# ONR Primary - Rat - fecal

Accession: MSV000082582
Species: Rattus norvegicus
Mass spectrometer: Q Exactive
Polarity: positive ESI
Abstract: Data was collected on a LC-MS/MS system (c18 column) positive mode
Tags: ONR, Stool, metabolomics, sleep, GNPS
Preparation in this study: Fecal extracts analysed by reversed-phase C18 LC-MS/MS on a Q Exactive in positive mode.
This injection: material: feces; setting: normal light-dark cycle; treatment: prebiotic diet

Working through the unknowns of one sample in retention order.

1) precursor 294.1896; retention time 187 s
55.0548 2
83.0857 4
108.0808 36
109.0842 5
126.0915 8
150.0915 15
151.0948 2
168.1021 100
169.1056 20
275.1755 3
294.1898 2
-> Tentative composition C16H25N2O3+. What was isolated is the M+1 isotope of that ion.

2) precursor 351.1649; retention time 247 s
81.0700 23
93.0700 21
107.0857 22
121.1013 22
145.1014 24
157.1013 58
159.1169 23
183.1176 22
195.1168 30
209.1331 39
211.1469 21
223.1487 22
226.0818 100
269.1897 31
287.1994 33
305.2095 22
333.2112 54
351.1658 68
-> Low-mass fragments fit 145.1014 C11H13+, 121.1013 C9H13+, 107.0857 C8H11+, 93.0700 C7H9+, 81.0700 C6H9+.

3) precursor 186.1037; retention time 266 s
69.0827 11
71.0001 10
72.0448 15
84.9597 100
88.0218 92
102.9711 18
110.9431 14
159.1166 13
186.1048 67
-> Unassigned.

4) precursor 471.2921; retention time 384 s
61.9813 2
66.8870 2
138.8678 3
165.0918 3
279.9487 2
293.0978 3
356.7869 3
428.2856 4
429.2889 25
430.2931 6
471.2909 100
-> Precursor loses HNCO to 428.2856. Low-mass fragments fit 165.0918 C10H13O2+.
